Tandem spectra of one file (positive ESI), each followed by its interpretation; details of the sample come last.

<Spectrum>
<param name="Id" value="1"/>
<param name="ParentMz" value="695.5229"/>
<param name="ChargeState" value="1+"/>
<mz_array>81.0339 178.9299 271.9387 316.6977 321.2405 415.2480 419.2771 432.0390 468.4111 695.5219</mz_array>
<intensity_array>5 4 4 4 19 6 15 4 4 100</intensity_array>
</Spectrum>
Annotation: Ion formula probably C42H72NaO6+. Another ion of the same compound would help confirm this. Estimated probability 0.74. It comes off at 899 s.
Peak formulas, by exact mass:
  81.0339 C5H5O+
  321.2405 C18H34NaO3+
  415.2480 C25H35O5+
  419.2771 C23H40NaO5+
  695.5219 precursor

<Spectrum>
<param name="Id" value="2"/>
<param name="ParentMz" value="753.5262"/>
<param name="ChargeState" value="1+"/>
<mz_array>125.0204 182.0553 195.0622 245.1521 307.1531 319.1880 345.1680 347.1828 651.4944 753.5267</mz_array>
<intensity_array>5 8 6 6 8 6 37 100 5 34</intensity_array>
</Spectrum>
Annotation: Ranked ion formulas (unconfirmed): C44H74NaO8+ 0.14. It comes off at 894 s.

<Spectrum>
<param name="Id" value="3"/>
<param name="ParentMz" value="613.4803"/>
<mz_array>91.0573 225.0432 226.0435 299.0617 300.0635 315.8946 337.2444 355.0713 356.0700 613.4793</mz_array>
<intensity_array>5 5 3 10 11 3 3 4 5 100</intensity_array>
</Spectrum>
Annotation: Likely siloxane background ion. Estimated probability 0.95. It comes off at 879 s.

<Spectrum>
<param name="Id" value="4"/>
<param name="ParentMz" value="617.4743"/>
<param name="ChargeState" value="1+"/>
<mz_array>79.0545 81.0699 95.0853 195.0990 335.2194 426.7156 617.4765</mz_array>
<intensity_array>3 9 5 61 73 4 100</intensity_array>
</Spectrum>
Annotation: Small ions: 95.0853 C7H11+, 81.0699 C6H9+. Ranked ion formulas (unconfirmed): C36H66NaO6+ 0.08. It comes off at 875 s.

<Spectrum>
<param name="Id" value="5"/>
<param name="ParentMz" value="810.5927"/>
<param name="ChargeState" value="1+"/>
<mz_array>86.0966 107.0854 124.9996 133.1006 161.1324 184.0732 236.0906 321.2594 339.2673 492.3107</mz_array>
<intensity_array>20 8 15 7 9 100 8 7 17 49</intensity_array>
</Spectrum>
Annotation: Small ions: 161.1324 C12H17+, 107.0854 C8H11+, 86.0966 C5H12N+. It comes off at 878 s.

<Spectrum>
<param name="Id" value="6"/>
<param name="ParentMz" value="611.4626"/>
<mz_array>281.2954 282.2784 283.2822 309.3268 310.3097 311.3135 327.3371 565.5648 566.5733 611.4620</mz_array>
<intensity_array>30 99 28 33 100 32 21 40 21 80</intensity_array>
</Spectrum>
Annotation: Ion formula probably C37H64NaO5+. Another ion of the same compound would help confirm this. Much of the strong signal is not assigned to this ion. It comes off at 901 s.

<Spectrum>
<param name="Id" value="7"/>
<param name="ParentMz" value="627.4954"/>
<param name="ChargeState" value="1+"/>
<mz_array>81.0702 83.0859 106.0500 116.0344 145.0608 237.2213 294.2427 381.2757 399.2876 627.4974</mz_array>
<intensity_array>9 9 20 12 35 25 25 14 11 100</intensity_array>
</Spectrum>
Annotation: C35H67N2O7+; most likely C35H66N2O7 as [M+H]+. No structure assigned. Likely class: Carboxylic acids and derivatives. Estimated probability 0.95. It comes off at 899 s.
Candidates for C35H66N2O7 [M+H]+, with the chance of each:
  9% NAGlySer 14:0/16:0, CCCCCCCCCCCCCC(=O)OC(CCCCCCCC)CCCCCCC(=O)NCC(=O)NC(CO)C(=O)O
  5% CC(C)CCCCCCCCCCC(=O)OC(CCCCCCCCCCC(C)C)CC(=O)NCC(=O)NC(CO)C(=O)O (in silico)
  3% CCCCCCCCCCCCCC(=O)OC(CCCCCCCCCCCCC)CC(=O)NCC(=O)NC(CO)C(=O)O (in silico)
  83% not listed
Peak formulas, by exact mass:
  81.0702 C6H9+
  83.0859 C6H11+
  106.0500 C3H8NO3+
  116.0344 C4H6NO3+
  145.0608 C5H9N2O3+
  237.2213 C16H29O+
  294.2427 C18H32NO2+
  381.2757 C21H37N2O4+
  627.4974 precursor

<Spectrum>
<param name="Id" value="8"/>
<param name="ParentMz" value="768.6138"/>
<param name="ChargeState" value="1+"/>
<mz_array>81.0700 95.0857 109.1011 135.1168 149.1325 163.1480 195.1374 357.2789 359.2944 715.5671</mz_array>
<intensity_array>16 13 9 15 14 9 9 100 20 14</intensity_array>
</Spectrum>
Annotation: Tentatively CC(CCC(=O)O)C1CCC2C3CCC4CC(OC(=O)CCC(C)C5CCC6C7C(O)CC8CC(O)CCC8(C)C7CCC56C)CCC4(C)C3CCC12C or a related isomer (C48H78O6, [M+NH4]+). Likely class: Steroids and steroid derivatives. Estimated probability 0.52. It comes off at 896 s.
Candidates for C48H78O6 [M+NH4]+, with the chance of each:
  6% CC(CCC(=O)O)C1CCC2C3CCC4CC(OC(=O)CCC(C)C5CCC6C7C(O)CC8CC(O)CCC8(C)C7CCC56C)CCC4(C)C3CCC12C
  5% CC(CCC(=O)O)C1CCC2C3CCC4CC(OC(=O)CCC(C)C5CCC6C7CC(O)C8CC(O)CCC8(C)C7CCC56C)CCC4(C)C3CCC12C
  4% CC(CCC(=O)OC1CCC2(C)C(C1)CC(O)C1C2CCC2(C)C(C(C)CCC(=O)O)CCC12)C1CCC2C3C(O)CC4CCCCC4(C)C3CCC12C
  85% not listed
Peak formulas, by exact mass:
  81.0700 C6H9+
  95.0857 C7H11+
  109.1011 C8H13+
  149.1325 C11H17+
  163.1480 C12H19+
  195.1374 C12H19O2+
  357.2789 C24H37O2+
  359.2944 C24H39O2+
  715.5671 C48H75O4+ loss of 2 H2O + NH3

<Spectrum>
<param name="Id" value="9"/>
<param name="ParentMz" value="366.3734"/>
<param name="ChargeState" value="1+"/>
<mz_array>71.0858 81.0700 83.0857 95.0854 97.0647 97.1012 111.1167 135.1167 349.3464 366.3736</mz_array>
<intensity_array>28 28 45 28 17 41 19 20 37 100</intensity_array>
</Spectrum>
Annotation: C24H48NO+; most likely C24H47NO as [M+H]+. No structure assigned. Estimated probability 0.92. It comes off at 887 s.
Peak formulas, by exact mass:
  71.0858 C5H11+
  81.0700 C6H9+
  83.0857 C6H11+
  95.0854 C7H11+
  97.0647 C6H9O+
  97.1012 C7H13+
  111.1167 C8H15+
  349.3464 C24H45O+ loss of NH3
  366.3736 precursor

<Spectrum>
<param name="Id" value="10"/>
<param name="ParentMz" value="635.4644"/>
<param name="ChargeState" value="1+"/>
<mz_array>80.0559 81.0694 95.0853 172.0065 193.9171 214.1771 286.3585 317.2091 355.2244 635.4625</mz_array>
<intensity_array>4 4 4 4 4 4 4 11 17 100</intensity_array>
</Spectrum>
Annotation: Small ions: 95.0853 C7H11+, 81.0694 C6H9+. It comes off at 880 s.

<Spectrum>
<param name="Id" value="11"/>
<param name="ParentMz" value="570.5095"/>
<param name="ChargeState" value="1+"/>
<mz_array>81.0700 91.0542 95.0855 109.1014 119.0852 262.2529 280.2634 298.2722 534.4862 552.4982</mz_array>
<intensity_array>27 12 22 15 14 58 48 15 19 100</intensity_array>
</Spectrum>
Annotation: C34H68NO5+; most likely C34H67NO5 as [M+H]+. No structure assigned. Estimated probability 0.94. It comes off at 884 s.
Peak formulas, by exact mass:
  81.0700 C6H9+
  91.0542 C7H7+
  95.0855 C7H11+
  109.1014 C8H13+
  119.0852 C9H11+
  262.2529 C18H32N+
  280.2634 C18H34NO+
  534.4862 C34H64NO3+ loss of 2 H2O
  552.4982 C34H66NO4+ loss of H2O

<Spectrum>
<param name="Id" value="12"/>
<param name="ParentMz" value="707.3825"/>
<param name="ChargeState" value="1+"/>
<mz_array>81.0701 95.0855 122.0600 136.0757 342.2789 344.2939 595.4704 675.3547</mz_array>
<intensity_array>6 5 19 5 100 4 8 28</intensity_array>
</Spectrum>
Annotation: Precursor loses CH4O to 675.3547. Small ions: 136.0757 C8H10NO+, 122.0600 C7H8NO+, 95.0855 C7H11+, 81.0701 C6H9+. It comes off at 883 s.

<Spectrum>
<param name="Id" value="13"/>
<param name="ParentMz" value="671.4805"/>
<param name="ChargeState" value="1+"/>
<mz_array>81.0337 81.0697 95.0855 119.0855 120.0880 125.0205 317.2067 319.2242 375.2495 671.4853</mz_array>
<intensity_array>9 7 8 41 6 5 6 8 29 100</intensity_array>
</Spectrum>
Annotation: Small ions: 119.0855 C9H11+, 95.0855 C7H11+, 81.0697 C6H9+, 81.0337 C5H5O+. Ranked ion formulas (unconfirmed): C34H68N2NaO9+ 0.12. It comes off at 901 s.

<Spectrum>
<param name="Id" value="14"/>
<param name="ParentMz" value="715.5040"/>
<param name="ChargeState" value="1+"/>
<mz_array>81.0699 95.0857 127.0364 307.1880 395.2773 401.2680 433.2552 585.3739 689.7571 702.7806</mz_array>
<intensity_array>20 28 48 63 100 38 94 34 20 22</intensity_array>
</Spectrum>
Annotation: Small ions: 95.0857 C7H11+, 81.0699 C6H9+. Ranked ion formulas (unconfirmed): C41H73NaO6P+ 0.11. It comes off at 891 s.

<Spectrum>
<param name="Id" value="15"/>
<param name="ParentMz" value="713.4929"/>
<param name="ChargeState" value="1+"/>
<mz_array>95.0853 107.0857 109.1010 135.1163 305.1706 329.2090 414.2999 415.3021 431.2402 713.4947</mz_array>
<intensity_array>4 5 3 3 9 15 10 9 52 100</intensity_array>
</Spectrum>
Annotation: Small ions: 109.1010 C8H13+, 107.0857 C8H11+, 95.0853 C7H11+. It comes off at 879 s.

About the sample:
The study covers: Homo sapiens, Solanum lycopersicum
Instrument: Q Exactive
Method: C18 chromatography, positive mode, Q Exactive
Extract: 70/30 methanol/water, SPE
Group: mixture percent fecal 1_fecal 2_tomato_serum: 100_0_0_0
Material: human fecal extract
Study: Gradient benchmark dataset for ordination methods (q-Orbitrap data only)
Keywords: non-targeted LC-MS/MS, metabolomics, Benchmarking dataset, Gradient benchmarking dataset
